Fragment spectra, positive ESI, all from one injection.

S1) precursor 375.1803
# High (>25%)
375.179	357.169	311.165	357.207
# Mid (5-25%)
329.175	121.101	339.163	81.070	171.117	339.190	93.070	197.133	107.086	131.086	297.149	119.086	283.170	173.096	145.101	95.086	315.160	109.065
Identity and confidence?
The ion is C21H27O6+. RT 8.0 min.
Peaks:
  81.070 C6H9+
  93.070 C7H9+
  95.086 C7H11+
  107.086 C8H11+
  109.065 C7H9O+
  119.086 C9H11+
  121.101 C9H13+
  131.086 C10H11+
  171.117 C13H15+
  173.096 C12H13O+
  197.133 C15H17+
  283.170 C19H23O2+ (loss of C2H4O4)
  297.149 C19H21O3+ (loss of C2H6O3)
  311.165 C20H23O3+ (loss of CH2O2 + H2O)
  315.160 C19H23O4+ (loss of C2H4O2)
  329.175 C20H25O4+ (loss of CH2O2)
  375.179 C21H27O6+ precursor

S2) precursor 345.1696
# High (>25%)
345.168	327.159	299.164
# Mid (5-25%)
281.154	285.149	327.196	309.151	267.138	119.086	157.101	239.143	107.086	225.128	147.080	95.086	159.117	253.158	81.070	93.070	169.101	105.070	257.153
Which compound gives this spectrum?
Losses from the precursor: CH2O2 to 299.164, C2H4O2 to 285.149, CH2O2 + H2O to 281.154. Fragments with one fitting formula: 157.101 C12H13+, 119.086 C9H11+, 107.086 C8H11+, 105.070 C8H9+, 95.086 C7H11+, 93.070 C7H9+, 81.070 C6H9+. RT 8.1 min.

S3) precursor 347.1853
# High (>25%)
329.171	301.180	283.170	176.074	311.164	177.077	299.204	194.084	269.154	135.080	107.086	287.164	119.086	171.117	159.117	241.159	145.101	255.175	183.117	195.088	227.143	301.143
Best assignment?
Losses from the precursor: CH2O2 to 301.180, C2H4O2 to 287.164, CH2O2 + H2O to 283.170. Fragments with one fitting formula: 171.117 C13H15+, 159.117 C12H15+, 119.086 C9H11+, 107.086 C8H11+. RT 8.1 min.

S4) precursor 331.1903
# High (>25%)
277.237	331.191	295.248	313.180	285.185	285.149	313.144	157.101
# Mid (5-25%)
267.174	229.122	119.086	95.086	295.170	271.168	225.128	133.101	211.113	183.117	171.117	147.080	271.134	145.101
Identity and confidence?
The ion is C20H27O4+. RT 8.2 min.
Peaks:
  95.086 C7H11+
  119.086 C9H11+
  147.080 C10H11O+
  157.101 C12H13+
  171.117 C13H15+
  183.117 C14H15+
  211.113 C15H15O+
  225.128 C16H17O+
  229.122 C15H17O2+
  271.134 C17H19O3+ (loss of C3H8O)
  285.149 C18H21O3+ (loss of C2H6O)
  285.185 C19H25O2+ (loss of CH2O2)
  295.170 C20H23O2+ (loss of 2 H2O)
  313.180 C20H25O3+ (loss of H2O)
  331.191 C20H27O4+ precursor

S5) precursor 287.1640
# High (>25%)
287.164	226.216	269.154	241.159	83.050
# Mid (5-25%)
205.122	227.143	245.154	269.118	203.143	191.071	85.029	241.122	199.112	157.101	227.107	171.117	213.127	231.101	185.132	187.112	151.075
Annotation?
The ion is C18H23O3+. RT 8.3 min.
Peaks:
  83.050 C5H7O+
  85.029 C4H5O2+
  151.075 C9H11O2+
  157.101 C12H13+
  171.117 C13H15+
  185.132 C14H17+
  187.112 C13H15O+
  191.071 C11H11O3+ (loss of C7H12)
  199.112 C14H15O+ (loss of C4H8O2)
  203.143 C14H19O+ (loss of C4H4O2)
  205.122 C13H17O2+ (loss of C5H6O)
  213.127 C15H17O+ (loss of C3H6O2)
  227.107 C15H15O2+ (loss of C3H8O)
  227.143 C16H19O+ (loss of C2H4O2)
  241.122 C16H17O2+ (loss of C2H6O)
  241.159 C17H21O+ (loss of CH2O2)
  245.154 C16H21O2+ (loss of C2H2O)
  269.154 C18H21O2+ (loss of H2O)
  287.164 C18H23O3+ precursor

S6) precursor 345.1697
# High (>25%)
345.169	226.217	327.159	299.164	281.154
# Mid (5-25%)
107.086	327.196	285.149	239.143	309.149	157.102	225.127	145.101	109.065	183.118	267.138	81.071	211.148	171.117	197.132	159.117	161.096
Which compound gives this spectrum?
The ion is C20H25O5+. RT 8.3 min.
Peaks:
  81.071 C6H9+
  107.086 C8H11+
  109.065 C7H9O+
  157.102 C12H13+
  159.117 C12H15+
  161.096 C11H13O+
  171.117 C13H15+
  183.118 C14H15+
  197.132 C15H17+
  211.148 C16H19+
  225.127 C16H17O+
  267.138 C18H19O2+ (loss of C2H6O3)
  281.154 C19H21O2+ (loss of CH2O2 + H2O)
  285.149 C18H21O3+ (loss of C2H4O2)
  299.164 C19H23O3+ (loss of CH2O2)
  309.149 C20H21O3+ (loss of 2 H2O)
  327.159 C20H23O4+ (loss of H2O)
  345.169 C20H25O5+ precursor

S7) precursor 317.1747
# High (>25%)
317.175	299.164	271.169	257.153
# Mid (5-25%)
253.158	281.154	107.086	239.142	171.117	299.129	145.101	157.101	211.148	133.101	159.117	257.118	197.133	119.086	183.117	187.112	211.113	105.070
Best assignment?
Likely formula C19H24O4 ([M+H]+, ion C19H25O4+). RT 8.3 min.
Peaks:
  105.070 C8H9+
  107.086 C8H11+
  119.086 C9H11+
  157.101 C12H13+
  159.117 C12H15+
  171.117 C13H15+
  183.117 C14H15+
  187.112 C13H15O+
  197.133 C15H17+
  211.113 C15H15O+
  211.148 C16H19+
  257.118 C16H17O3+ (loss of C3H8O)
  271.169 C18H23O2+ (loss of CH2O2)
  281.154 C19H21O2+ (loss of 2 H2O)
  299.164 C19H23O3+ (loss of H2O)
  317.175 C19H25O4+ precursor

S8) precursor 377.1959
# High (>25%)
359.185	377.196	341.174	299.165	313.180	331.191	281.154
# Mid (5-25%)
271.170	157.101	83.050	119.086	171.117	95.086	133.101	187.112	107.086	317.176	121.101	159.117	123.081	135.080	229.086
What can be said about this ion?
Likely formula C21H28O6 ([M+H]+, ion C21H29O6+). RT 8.4 min.
Peaks:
  83.050 C5H7O+
  95.086 C7H11+
  107.086 C8H11+
  119.086 C9H11+
  121.101 C9H13+
  123.081 C8H11O+
  135.080 C9H11O+
  157.101 C12H13+
  159.117 C12H15+
  171.117 C13H15+
  187.112 C13H15O+
  229.086 C14H13O3+
  271.170 C18H23O2+
  281.154 C19H21O2+ (loss of C2H8O4)
  299.165 C19H23O3+ (loss of C2H6O3)
  313.180 C20H25O3+ (loss of CH2O2 + H2O)
  317.176 C19H25O4+ (loss of C2H4O2)
  331.191 C20H27O4+ (loss of CH2O2)
  341.174 C21H25O4+ (loss of 2 H2O)
  377.196 C21H29O6+ precursor

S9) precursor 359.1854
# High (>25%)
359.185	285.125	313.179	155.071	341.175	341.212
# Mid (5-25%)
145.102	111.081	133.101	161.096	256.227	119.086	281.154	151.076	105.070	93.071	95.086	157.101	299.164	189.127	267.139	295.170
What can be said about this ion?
The ion is C21H27O5+. RT 8.4 min.
Peaks:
  93.071 C7H9+
  95.086 C7H11+
  105.070 C8H9+
  111.081 C7H11O+
  119.086 C9H11+
  151.076 C9H11O2+
  155.071 C8H11O3+
  157.101 C12H13+
  161.096 C11H13O+
  189.127 C13H17O+
  267.139 C18H19O2+ (loss of C3H8O3)
  281.154 C19H21O2+ (loss of C2H6O3)
  295.170 C20H23O2+ (loss of CH2O2 + H2O)
  299.164 C19H23O3+ (loss of C2H4O2)
  341.175 C21H25O4+ (loss of H2O)
  359.185 C21H27O5+ precursor

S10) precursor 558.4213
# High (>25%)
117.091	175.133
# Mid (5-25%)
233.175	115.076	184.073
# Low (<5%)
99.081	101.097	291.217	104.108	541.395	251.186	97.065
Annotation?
Tentatively PPG (9), CC(O)COC(C)COC(C)COC(C)COC(C)COC(C)COC(C)COC(C)COC(C)CO (C27H56O10, [M+NH4]+). RT 8.4 min.
Chance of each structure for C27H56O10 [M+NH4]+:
  PPG (9), CC(O)COC(C)COC(C)COC(C)COC(C)COC(C)COC(C)COC(C)COC(C)CO (67%)
  none of these (33%)
Peaks:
  99.081 C6H11O+
  115.076 C6H11O2+
  117.091 C6H13O2+
  175.133 C9H19O3+
  233.175 C12H25O4+

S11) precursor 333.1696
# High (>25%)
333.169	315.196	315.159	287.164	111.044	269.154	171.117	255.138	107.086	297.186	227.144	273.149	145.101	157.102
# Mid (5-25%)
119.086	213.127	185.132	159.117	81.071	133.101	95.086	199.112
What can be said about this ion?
The ion is C19H25O5+. RT 8.4 min.
Peaks:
  81.071 C6H9+
  95.086 C7H11+
  107.086 C8H11+
  111.044 C6H7O2+
  119.086 C9H11+
  157.102 C12H13+
  159.117 C12H15+
  171.117 C13H15+
  185.132 C14H17+
  199.112 C14H15O+
  213.127 C15H17O+
  227.144 C16H19O+
  255.138 C17H19O2+ (loss of C2H6O3)
  269.154 C18H21O2+ (loss of CH2O2 + H2O)
  273.149 C17H21O3+ (loss of C2H4O2)
  287.164 C18H23O3+ (loss of CH2O2)
  315.159 C19H23O4+ (loss of H2O)
  333.169 C19H25O5+ precursor

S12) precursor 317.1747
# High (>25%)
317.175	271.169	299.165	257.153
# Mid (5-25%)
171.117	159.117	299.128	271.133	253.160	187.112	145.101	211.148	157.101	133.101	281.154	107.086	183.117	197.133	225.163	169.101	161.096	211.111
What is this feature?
Likely formula C19H24O4 ([M+H]+, ion C19H25O4+). RT 8.4 min.
Peaks:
  107.086 C8H11+
  157.101 C12H13+
  159.117 C12H15+
  161.096 C11H13O+
  169.101 C13H13+
  171.117 C13H15+
  183.117 C14H15+
  187.112 C13H15O+
  197.133 C15H17+
  211.148 C16H19+
  253.160 C18H21O+ (loss of CH2O2 + H2O)
  271.133 C17H19O3+ (loss of C2H6O)
  271.169 C18H23O2+ (loss of CH2O2)
  281.154 C19H21O2+ (loss of 2 H2O)
  299.165 C19H23O3+ (loss of H2O)
  317.175 C19H25O4+ precursor

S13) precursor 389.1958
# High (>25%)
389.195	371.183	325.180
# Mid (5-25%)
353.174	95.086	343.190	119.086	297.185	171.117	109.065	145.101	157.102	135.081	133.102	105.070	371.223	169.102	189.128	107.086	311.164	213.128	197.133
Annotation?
Tentative composition C22H29O6+. RT 8.5 min.
Peaks:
  95.086 C7H11+
  105.070 C8H9+
  107.086 C8H11+
  109.065 C7H9O+
  119.086 C9H11+
  135.081 C9H11O+
  157.102 C12H13+
  169.102 C13H13+
  171.117 C13H15+
  189.128 C13H17O+
  197.133 C15H17+
  213.128 C15H17O+
  297.185 C20H25O2+ (loss of C2H4O4)
  325.180 C21H25O3+ (loss of CH2O2 + H2O)
  343.190 C21H27O4+ (loss of CH2O2)
  389.195 C22H29O6+ precursor

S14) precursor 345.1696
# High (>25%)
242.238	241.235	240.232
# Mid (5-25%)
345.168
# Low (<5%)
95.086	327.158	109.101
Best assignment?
The ion is C20H25O5+. A better scan would help confirm this. Much of the strong signal is not assigned to this ion. RT 8.5 min.

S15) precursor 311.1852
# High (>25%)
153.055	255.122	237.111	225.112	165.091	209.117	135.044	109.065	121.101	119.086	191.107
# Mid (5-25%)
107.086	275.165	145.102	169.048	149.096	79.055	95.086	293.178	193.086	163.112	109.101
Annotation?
Likely formula C17H26O5 ([M+H]+, ion C17H27O5+). RT 8.7 min.
Peaks:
  79.055 C6H7+
  95.086 C7H11+
  107.086 C8H11+
  109.065 C7H9O+
  109.101 C8H13+
  119.086 C9H11+
  121.101 C9H13+
  135.044 C8H7O2+
  149.096 C10H13O+
  153.055 C8H9O3+
  163.112 C11H15O+
  165.091 C10H13O2+
  191.107 C12H15O2+
  193.086 C11H13O3+
  209.117 C12H17O3+
  275.165 C17H23O3+ (loss of 2 H2O)

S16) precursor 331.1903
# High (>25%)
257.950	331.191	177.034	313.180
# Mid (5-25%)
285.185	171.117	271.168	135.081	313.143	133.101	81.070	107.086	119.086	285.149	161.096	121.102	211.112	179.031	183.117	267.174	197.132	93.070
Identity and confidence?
The ion is C20H27O4+. RT 8.8 min.
Peaks:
  81.070 C6H9+
  93.070 C7H9+
  107.086 C8H11+
  119.086 C9H11+
  121.102 C9H13+
  135.081 C9H11O+
  161.096 C11H13O+
  171.117 C13H15+
  183.117 C14H15+
  197.132 C15H17+
  211.112 C15H15O+
  285.149 C18H21O3+ (loss of C2H6O)
  285.185 C19H25O2+ (loss of CH2O2)
  313.180 C20H25O3+ (loss of H2O)
  331.191 C20H27O4+ precursor

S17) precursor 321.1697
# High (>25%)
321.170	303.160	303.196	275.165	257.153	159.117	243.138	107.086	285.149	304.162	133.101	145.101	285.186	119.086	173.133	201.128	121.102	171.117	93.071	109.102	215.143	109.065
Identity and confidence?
Likely formula C18H24O5 ([M+H]+, ion C18H25O5+). RT 8.9 min.
Peaks:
  93.071 C7H9+
  107.086 C8H11+
  109.065 C7H9O+
  109.102 C8H13+
  119.086 C9H11+
  121.102 C9H13+
  159.117 C12H15+
  171.117 C13H15+
  173.133 C13H17+
  201.128 C14H17O+
  215.143 C15H19O+
  243.138 C16H19O2+ (loss of C2H6O3)
  257.153 C17H21O2+ (loss of CH2O2 + H2O)
  275.165 C17H23O3+ (loss of CH2O2)
  285.149 C18H21O3+ (loss of 2 H2O)
  303.160 C18H23O4+ (loss of H2O)
  321.170 C18H25O5+ precursor

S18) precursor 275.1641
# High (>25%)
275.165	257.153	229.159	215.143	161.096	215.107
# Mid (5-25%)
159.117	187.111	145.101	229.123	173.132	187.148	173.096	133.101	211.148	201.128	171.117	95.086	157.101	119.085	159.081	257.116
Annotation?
The ion is C17H23O3+. RT 8.9 min.
Peaks:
  95.086 C7H11+
  119.085 C9H11+
  157.101 C12H13+
  159.081 C11H11O+
  159.117 C12H15+
  161.096 C11H13O+
  171.117 C13H15+
  173.096 C12H13O+
  173.132 C13H17+
  187.111 C13H15O+ (loss of C4H8O2)
  201.128 C14H17O+ (loss of C3H6O2)
  211.148 C16H19+ (loss of CH2O2 + H2O)
  215.107 C14H15O2+ (loss of C3H8O)
  215.143 C15H19O+ (loss of C2H4O2)
  229.123 C15H17O2+ (loss of C2H6O)
  229.159 C16H21O+ (loss of CH2O2)
  275.165 C17H23O3+ precursor

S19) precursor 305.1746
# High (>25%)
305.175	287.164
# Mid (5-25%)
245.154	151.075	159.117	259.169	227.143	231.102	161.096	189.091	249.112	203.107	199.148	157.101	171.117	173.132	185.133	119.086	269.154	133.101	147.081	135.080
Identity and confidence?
The ion is C18H25O4+. RT 8.9 min.
Peaks:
  119.086 C9H11+
  135.080 C9H11O+
  147.081 C10H11O+
  151.075 C9H11O2+
  157.101 C12H13+
  159.117 C12H15+
  161.096 C11H13O+
  171.117 C13H15+
  173.132 C13H17+
  185.133 C14H17+
  189.091 C12H13O2+
  199.148 C15H19+
  203.107 C13H15O2+
  227.143 C16H19O+ (loss of C2H6O3)
  231.102 C14H15O3+ (loss of C4H10O)
  245.154 C16H21O2+ (loss of C2H4O2)
  249.112 C14H17O4+ (loss of C4H8)
  269.154 C18H21O2+ (loss of 2 H2O)
  305.175 C18H25O4+ precursor

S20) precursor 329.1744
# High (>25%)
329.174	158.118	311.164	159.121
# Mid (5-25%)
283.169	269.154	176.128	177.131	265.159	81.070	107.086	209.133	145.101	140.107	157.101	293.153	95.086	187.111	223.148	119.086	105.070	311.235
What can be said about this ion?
The ion is C20H25O4+. A better scan would help confirm this. RT 8.9 min.
Peaks:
  81.070 C6H9+
  95.086 C7H11+
  105.070 C8H9+
  107.086 C8H11+
  119.086 C9H11+
  157.101 C12H13+
  209.133 C16H17+
  223.148 C17H19+
  265.159 C19H21O+ (loss of CH2O2 + H2O)
  269.154 C18H21O2+ (loss of C2H4O2)
  283.169 C19H23O2+ (loss of CH2O2)
  311.164 C20H23O3+ (loss of H2O)
  329.174 C20H25O4+ precursor

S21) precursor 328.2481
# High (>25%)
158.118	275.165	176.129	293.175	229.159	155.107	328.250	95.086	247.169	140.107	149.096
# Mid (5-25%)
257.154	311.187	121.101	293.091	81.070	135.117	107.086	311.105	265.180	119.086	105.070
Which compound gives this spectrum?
Likely CC(C)CC1NC(=O)CCCCCCCC(C)OC(=O)CC1O or a close isomer (C18H33NO4, [M+H]+). RT 9.0 min.
Peaks:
  81.070 C6H9+
  95.086 C7H11+
  105.070 C8H9+
  107.086 C8H11+
  119.086 C9H11+
  121.101 C9H13+
  135.117 C10H15+
  140.107 C8H14NO+
  149.096 C10H13O+
  155.107 C9H15O2+
  158.118 C8H16NO2+
  176.129 C8H18NO3+
  229.159 C16H21O+ (loss of C2H13NO3)
  247.169 C16H23O2+ (loss of C2H11NO2)
  265.180 C16H25O3+ (loss of C2H9NO)
  328.250 C18H34NO4+ precursor

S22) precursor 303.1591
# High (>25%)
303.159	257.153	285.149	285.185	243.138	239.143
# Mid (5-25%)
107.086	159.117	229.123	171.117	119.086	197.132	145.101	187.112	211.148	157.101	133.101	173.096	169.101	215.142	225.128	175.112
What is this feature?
The ion is C18H23O4+. RT 9.0 min.
Peaks:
  107.086 C8H11+
  119.086 C9H11+
  157.101 C12H13+
  159.117 C12H15+
  169.101 C13H13+
  171.117 C13H15+
  173.096 C12H13O+
  175.112 C12H15O+
  187.112 C13H15O+
  197.132 C15H17+
  211.148 C16H19+ (loss of C2H4O4)
  225.128 C16H17O+ (loss of C2H6O3)
  229.123 C15H17O2+ (loss of C3H6O2)
  285.149 C18H21O3+ (loss of H2O)
  303.159 C18H23O4+ precursor

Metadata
Source given for the study: environmental samples
MS platform: Q Exactive
Study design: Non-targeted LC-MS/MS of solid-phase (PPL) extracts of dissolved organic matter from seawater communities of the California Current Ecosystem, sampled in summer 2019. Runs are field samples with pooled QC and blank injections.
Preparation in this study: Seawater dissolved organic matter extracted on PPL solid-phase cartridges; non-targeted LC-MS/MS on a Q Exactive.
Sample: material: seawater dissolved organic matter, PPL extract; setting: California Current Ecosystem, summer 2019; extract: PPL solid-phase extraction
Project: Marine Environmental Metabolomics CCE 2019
